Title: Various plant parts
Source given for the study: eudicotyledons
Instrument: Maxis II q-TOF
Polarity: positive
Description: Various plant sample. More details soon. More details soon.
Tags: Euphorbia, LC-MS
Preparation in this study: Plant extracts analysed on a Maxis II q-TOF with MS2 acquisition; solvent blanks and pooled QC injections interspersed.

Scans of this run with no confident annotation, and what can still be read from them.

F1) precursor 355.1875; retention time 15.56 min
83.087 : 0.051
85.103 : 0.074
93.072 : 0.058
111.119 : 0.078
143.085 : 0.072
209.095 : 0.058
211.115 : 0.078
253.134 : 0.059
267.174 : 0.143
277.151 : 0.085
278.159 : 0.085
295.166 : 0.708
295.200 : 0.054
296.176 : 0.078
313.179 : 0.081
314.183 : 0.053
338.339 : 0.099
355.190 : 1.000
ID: Tentative composition C22H27O4+.
Candidates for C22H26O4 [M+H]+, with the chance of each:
  14% C#CC1(OC(C)=O)CCC2C3CC(=O)C4=CC(=O)CCC4C3CCC21C
  86% other
Assigned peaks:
  83.087 C6H11+
  143.085 C11H11+
  209.095 C15H13O+
  267.174 C19H23O+ (C3H4O3 lost)
  295.166 C20H23O2+ (C2H4O2 lost)
  313.179 C20H25O3+ (C2H2O lost)
  355.190 precursor

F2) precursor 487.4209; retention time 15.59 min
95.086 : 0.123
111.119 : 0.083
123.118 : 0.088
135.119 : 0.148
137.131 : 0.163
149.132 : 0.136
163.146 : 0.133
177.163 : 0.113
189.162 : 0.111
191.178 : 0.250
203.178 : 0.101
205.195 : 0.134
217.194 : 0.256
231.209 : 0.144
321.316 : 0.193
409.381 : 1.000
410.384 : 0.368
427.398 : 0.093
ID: Ion C32H55O3+, likely [M+H]+ of C32H54O3; structure open.
Assigned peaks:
  95.086 C7H11+
  123.118 C9H15+
  137.131 C10H17+
  149.132 C11H17+
  177.163 C13H21+
  189.162 C14H21+
  191.178 C14H23+
  203.178 C15H23+
  205.195 C15H25+
  217.194 C16H25+
  231.209 C17H27+
  321.316 C22H41O+
  409.381 C30H49+ (C2H6O3 lost)

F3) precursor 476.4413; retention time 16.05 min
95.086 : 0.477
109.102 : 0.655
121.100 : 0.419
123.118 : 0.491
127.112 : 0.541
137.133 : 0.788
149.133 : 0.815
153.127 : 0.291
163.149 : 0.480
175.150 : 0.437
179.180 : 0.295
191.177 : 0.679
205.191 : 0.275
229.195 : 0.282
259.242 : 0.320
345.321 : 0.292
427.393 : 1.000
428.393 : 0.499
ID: Small ions: 163.149 C12H19+, 149.133 C11H17+, 137.133 C10H17+, 123.118 C9H15+, 109.102 C8H13+. Ranked ion formulas (unconfirmed): C31H58NO2+ 0.16.

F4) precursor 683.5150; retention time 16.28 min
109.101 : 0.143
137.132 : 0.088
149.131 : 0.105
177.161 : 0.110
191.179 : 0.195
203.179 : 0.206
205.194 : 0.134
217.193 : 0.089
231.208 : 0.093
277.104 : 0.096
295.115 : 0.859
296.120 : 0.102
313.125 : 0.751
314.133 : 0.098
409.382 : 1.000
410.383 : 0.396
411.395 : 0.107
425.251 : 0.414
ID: Tentative composition C38H71N2O8+. Another ion of the same compound would help confirm this.
Assigned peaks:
  109.101 C8H13+
  137.132 C10H17+
  149.131 C11H17+
  177.161 C8H21N2O2+
  191.179 C14H23+
  203.179 C15H23+
  205.194 C15H25+
  217.193 C16H25+
  313.125 C15H21O7+
  409.382 C25H49N2O2+
  425.251 C23H37O7+

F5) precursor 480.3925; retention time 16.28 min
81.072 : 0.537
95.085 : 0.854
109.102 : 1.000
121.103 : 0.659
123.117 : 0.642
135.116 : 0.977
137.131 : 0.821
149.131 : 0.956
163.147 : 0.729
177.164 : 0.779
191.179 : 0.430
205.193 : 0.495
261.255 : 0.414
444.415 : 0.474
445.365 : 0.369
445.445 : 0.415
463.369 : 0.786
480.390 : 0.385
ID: Neutral losses: NH3 to 463.369, HCl to 444.415. Small ions: 109.102 C8H13+.

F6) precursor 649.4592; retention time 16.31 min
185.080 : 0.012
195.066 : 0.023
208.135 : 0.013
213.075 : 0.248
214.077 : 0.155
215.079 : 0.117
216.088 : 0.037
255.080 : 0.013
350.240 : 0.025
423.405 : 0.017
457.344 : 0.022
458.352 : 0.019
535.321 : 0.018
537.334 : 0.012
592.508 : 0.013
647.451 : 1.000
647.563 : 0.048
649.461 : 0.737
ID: Tentative composition C36H66NaO8+. Another ion of the same compound would help confirm this.

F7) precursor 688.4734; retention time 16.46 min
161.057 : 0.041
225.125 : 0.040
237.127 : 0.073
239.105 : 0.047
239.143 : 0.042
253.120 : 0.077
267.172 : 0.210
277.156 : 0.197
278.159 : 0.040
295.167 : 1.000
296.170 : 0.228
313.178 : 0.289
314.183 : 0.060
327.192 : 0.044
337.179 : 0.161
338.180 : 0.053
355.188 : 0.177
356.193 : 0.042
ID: Ion C40H66NO8+, likely [M+NH4]+ of C40H62O8; structure open.
Assigned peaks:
  225.125 C16H17O+
  237.127 C17H17O+
  239.105 C16H15O2+
  239.143 C17H19O+
  253.120 C17H17O2+
  267.172 C19H23O+
  277.156 C20H21O+
  295.167 C20H23O2+
  313.178 C20H25O3+
  327.192 C21H27O3+
  337.179 C22H25O3+
  355.188 C22H27O4+

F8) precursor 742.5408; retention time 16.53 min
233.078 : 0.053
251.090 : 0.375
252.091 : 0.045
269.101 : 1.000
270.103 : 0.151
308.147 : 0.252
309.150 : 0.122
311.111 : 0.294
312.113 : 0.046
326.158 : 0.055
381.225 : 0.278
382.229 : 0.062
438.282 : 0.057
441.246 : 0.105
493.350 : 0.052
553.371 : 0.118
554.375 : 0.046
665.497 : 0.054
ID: Tentative composition C41H77NO8P+. This scan alone may not settle the call.

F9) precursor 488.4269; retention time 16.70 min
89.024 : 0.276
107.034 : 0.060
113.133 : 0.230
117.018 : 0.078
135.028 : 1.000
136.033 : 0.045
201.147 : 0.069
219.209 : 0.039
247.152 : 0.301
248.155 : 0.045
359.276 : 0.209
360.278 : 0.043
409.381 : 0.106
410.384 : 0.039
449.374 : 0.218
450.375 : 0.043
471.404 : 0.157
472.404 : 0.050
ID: Ion C28H58NO5+, likely [M+NH4]+ of C28H54O5; structure open. This scan alone may not settle the call.
Assigned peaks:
  89.024 C3H5O3+
  107.034 C3H7O4+
  113.133 C8H17+
  117.018 C4H5O4+
  135.028 C4H7O5+
  201.147 C11H21O3+
  247.152 C12H23O5+
  359.276 C20H39O5+
  471.404 C28H55O5+ (NH3 lost)

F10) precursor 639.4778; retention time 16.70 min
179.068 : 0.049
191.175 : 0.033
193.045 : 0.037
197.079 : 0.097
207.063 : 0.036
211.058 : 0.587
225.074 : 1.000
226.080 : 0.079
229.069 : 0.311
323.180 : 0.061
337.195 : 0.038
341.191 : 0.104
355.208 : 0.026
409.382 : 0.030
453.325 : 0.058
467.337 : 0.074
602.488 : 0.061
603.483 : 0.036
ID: Tentative composition C37H67O8+. Another ion of the same compound would help confirm this.
Assigned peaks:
  179.068 C10H11O3+
  197.079 C10H13O4+
  211.058 C10H11O5+
  225.074 C11H13O5+
  229.069 C10H13O6+
  453.325 C26H45O6+
  467.337 C27H47O6+

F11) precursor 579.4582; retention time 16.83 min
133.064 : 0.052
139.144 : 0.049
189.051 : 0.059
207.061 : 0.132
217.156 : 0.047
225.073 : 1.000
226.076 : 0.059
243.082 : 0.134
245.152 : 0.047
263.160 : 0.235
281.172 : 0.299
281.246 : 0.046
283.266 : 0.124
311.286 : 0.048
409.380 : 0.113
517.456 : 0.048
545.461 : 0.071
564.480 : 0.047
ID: Ranked ion formulas (unconfirmed): C33H64NaO6+ 0.12.

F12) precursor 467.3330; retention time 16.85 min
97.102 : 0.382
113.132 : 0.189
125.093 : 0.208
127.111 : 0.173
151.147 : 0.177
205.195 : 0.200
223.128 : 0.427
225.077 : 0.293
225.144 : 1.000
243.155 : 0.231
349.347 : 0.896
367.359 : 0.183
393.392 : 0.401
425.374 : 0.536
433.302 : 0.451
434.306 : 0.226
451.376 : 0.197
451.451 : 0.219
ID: Small ions: 113.132 C8H17+, 97.102 C7H13+.

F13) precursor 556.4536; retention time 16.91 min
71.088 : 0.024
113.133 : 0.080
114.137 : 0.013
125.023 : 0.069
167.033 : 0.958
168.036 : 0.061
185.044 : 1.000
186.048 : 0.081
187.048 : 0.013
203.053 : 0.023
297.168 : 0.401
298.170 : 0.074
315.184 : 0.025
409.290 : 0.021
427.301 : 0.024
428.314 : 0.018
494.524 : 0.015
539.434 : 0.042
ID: Ion C32H62NO6+, likely [M+NH4]+ of C32H58O6; structure open. This scan alone may not settle the call.
Assigned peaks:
  113.133 C8H17+
  125.023 C6H5O3+
  167.033 C8H7O4+
  185.044 C8H9O5+
  297.168 C16H25O5+
  539.434 C32H59O6+ (NH3 lost)

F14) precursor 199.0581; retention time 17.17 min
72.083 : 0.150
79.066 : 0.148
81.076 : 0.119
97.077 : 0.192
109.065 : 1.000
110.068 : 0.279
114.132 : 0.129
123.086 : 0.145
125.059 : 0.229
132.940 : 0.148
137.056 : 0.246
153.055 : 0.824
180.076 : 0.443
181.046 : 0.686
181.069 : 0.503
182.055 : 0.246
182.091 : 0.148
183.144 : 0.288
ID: Neutral losses: C2H2O3 to 125.059.

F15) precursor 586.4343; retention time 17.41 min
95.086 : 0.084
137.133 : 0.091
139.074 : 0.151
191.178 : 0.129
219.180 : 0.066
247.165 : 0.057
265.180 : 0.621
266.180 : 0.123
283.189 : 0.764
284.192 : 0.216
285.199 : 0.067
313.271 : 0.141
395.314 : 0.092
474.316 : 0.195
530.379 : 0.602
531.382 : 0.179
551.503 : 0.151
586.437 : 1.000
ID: Small ions: 137.133 C10H17+, 95.086 C7H11+.
